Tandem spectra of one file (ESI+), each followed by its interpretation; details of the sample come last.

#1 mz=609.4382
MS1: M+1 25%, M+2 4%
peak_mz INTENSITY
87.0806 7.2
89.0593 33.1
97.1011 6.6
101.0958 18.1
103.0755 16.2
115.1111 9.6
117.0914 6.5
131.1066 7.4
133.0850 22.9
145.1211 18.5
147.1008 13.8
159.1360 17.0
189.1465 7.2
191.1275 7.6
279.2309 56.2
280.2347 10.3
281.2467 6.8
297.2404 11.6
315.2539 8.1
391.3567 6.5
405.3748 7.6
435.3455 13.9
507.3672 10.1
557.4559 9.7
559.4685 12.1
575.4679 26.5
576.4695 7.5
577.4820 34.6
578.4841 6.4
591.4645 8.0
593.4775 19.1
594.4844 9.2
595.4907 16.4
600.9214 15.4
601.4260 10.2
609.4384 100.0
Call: Likely multiply charged ion. Another ion of the same compound would help confirm this. RT = 111 s Energy setting: 20.

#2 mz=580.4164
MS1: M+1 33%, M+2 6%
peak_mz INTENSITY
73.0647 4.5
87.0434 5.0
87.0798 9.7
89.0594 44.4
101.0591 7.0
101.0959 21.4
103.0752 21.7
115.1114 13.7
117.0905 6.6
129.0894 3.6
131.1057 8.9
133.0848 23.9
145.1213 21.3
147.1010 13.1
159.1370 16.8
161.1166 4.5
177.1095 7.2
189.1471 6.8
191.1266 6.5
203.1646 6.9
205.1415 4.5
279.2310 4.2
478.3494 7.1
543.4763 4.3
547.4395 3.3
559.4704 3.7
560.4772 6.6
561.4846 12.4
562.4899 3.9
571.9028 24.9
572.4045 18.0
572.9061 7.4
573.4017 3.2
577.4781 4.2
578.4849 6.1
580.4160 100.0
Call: Likely multiply charged ion. Another ion of the same compound would help confirm this. RT = 111 s Energy setting: 20.

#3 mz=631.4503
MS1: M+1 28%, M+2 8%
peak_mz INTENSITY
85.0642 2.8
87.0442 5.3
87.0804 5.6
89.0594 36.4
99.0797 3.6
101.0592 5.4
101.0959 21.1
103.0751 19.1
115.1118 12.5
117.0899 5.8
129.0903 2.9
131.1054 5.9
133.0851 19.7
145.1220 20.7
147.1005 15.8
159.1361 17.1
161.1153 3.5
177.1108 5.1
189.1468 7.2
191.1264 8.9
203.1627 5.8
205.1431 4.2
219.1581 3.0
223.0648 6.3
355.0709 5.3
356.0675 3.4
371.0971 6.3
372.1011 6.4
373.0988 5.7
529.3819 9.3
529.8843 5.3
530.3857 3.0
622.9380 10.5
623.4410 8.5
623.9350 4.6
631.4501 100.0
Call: Likely multiply charged ion. Another ion of the same compound would help confirm this. RT = 111 s Energy setting: 20.

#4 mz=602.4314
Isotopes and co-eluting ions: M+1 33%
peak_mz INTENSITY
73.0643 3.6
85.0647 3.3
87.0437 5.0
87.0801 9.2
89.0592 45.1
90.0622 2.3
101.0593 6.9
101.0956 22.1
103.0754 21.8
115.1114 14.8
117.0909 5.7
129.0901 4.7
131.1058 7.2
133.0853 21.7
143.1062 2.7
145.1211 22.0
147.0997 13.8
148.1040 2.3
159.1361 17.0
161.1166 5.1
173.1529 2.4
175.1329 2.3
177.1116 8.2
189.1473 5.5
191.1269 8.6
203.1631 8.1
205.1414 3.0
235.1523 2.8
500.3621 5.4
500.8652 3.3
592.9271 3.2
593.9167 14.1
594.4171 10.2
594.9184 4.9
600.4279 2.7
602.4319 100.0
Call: Likely multiply charged ion. Another ion of the same compound would help confirm this. RT = 112 s Energy setting: 20.

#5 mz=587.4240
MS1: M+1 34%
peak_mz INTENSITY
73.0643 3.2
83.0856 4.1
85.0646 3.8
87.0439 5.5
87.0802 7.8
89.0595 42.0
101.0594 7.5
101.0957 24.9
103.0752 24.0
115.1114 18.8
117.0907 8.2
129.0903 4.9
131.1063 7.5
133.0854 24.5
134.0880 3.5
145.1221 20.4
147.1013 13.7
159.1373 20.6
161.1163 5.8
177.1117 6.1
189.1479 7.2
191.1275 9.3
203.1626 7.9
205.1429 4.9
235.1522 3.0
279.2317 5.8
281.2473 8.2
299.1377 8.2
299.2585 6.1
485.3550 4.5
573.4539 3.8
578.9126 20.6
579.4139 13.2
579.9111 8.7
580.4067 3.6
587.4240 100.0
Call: Likely multiply charged ion. Another ion of the same compound would help confirm this. RT = 112 s Energy setting: 20.

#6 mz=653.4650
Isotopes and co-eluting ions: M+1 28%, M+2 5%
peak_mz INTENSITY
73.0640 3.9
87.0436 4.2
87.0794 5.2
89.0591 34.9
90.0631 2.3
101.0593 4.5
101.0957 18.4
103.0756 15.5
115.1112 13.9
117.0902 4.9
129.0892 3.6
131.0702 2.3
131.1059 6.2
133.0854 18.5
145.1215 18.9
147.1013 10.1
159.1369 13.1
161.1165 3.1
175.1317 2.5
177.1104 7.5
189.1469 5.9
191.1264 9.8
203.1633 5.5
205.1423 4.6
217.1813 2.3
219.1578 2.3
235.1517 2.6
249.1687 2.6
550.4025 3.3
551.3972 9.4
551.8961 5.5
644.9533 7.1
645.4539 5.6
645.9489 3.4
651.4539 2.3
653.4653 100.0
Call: Likely multiply charged ion. Another ion of the same compound would help confirm this. RT = 112 s Energy setting: 20.

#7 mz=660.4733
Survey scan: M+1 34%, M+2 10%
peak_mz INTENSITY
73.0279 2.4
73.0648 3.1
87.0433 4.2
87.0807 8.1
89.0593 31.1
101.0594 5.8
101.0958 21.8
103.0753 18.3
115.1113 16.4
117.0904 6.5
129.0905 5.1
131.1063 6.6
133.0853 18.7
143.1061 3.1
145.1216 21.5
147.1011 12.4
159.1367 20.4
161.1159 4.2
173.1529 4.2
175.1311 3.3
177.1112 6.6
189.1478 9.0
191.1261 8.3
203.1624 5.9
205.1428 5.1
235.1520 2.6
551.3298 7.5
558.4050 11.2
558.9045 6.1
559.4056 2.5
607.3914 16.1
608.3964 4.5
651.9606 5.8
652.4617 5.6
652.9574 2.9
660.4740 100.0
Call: Likely multiply charged ion. Another ion of the same compound would help confirm this. RT = 112 s Energy setting: 20.

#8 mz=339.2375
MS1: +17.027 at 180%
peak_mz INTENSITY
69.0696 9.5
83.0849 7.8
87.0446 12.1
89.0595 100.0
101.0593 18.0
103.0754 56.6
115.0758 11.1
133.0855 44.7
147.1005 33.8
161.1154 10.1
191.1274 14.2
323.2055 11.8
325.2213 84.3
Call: Likely formula C16H34O7 ([M+H]+, ion C16H35O7+). Class: Organooxygen compounds. Another ion of the same compound would help confirm this. RT = 132 s Energy setting: 20.

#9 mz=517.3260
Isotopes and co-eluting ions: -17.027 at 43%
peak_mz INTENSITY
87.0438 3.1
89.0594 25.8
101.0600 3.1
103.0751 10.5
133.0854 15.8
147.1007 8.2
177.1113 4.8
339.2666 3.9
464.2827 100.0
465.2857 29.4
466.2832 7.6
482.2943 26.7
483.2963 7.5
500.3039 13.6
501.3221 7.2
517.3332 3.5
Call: Fragments: 500.3039 C26H46NO6S+, 482.2943 C26H44NO5S+, 464.2827 C26H42NO4S+, 147.1007 C7H15O3+, 103.0751 C5H11O2+. [M+NH4]+ of C26H45NO6S; a weak lead is Taurodeoxycholic acid, CC(CCC(=O)NCCS(=O)(=O)O)C1CCC2C3CCC4CC(O)CCC4(C)C3CC(O)C12C or something close to it. Class: Steroids and steroid derivatives. RT = 137 s Energy setting: 20.
Possible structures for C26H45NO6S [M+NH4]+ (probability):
Taurodeoxycholic acid, CC(CCC(=O)NCCS(=O)(=O)O)C1CCC2C3CCC4CC(O)CCC4(C)C3CC(O)C12C (0.28)
CC(CCC(=O)NC(C)S(=O)(=O)O)C1CCC2C3C(O)CC4CC(O)CCC4(C)C3CCC12C (0.15)
CC(CCC(=O)NCCS(=O)(=O)O)C1CCC2C1C(C)CC1C2C(O)CC2CC(O)CCC21C (0.06)
something else (0.51)

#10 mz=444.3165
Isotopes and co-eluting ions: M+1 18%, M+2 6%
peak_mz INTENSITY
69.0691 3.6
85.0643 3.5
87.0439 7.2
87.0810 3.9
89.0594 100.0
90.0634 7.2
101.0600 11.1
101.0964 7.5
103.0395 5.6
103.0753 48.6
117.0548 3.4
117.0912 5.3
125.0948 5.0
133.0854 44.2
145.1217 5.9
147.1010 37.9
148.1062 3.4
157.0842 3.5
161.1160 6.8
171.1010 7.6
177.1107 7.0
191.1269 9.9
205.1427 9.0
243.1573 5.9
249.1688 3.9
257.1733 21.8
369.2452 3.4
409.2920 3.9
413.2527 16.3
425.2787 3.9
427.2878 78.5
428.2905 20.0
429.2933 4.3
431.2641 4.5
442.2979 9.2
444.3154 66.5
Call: Losses from the precursor: NH3 to 427.2878. Likely formula C20H42O9 ([M+NH4]+, ion C20H46NO9+). Class: Organooxygen compounds. A better scan would help confirm this. RT = 137 s Energy setting: 20.

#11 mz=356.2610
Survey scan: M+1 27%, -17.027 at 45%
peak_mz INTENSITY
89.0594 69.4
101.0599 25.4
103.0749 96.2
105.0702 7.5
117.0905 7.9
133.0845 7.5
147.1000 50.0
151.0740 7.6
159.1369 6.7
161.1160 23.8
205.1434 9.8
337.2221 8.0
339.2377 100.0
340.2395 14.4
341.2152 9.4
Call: Likely formula C16H34O7 ([M+NH4]+, ion C16H38NO7+). Class: Organooxygen compounds. A better scan would help confirm this. RT = 139 s Energy setting: 20.
Possible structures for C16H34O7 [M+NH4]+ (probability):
OCCCOCCCOCCCOCCCOCCOCCO (in silico) (0.06)
CC(O)COC(C)COC(C)COC(C)COCCOCCO (0.04)
something else (0.90)

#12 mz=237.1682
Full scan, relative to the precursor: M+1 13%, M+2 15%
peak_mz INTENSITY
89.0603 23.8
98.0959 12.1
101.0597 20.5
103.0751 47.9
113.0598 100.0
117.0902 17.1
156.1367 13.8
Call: Fragments: 117.0902 C6H13O2+, 113.0598 C6H9O2+, 103.0751 C5H11O2+, 101.0597 C5H9O2+, 89.0603 C4H9O2+. Ion formula probably C11H25O5+. RT = 139 s Energy setting: 20.

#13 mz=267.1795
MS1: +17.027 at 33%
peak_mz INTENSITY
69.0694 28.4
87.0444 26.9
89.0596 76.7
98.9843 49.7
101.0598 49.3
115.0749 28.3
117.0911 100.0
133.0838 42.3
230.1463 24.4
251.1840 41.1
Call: Likely formula C12H26O6 ([M+H]+, ion C12H27O6+). RT = 141 s Energy setting: 20.

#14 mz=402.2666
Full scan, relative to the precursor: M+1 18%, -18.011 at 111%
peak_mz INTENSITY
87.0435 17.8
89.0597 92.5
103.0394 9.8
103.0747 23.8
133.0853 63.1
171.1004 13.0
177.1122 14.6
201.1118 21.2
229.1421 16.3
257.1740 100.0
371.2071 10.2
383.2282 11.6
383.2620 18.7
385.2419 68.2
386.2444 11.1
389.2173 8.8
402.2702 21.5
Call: Losses from the precursor: NH3 to 385.2419. [M+NH4]+ of C17H36O9, probably COCCOCCOCCOCCOCCOCCOCCOCCO. Class: Organooxygen compounds. A better scan would help confirm this. RT = 150 s Energy setting: 20.
Possible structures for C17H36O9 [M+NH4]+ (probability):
COCCOCCOCCOCCOCCOCCOCCOCCO (0.72)
something else (0.28)

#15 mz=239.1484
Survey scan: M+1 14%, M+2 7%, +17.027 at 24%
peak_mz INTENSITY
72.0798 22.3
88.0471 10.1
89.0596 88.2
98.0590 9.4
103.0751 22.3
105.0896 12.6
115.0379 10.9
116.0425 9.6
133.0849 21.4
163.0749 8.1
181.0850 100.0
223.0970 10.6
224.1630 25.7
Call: Ion formula probably C10H23O6+. A better scan would help confirm this. Much of the strong signal is not assigned to this ion. RT = 163 s Energy setting: 20.

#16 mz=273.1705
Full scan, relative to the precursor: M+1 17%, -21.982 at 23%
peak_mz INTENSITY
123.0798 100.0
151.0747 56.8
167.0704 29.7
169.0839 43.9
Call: Ion formula probably C14H25O5+. A better scan would help confirm this. RT = 173 s Energy setting: 20.

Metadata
Species: Homo sapiens
Mass spectrometer: Bruker Impact II QqTOF
Study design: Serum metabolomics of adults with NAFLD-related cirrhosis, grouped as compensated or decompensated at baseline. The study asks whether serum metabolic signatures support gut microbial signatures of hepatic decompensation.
Material: serum
Clinical group: decompensated NAFLD-related cirrhosis
Method: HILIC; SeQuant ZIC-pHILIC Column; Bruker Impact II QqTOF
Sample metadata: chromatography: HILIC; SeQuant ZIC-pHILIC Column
Title: Cirrhosis-related metabolomics study
Accession: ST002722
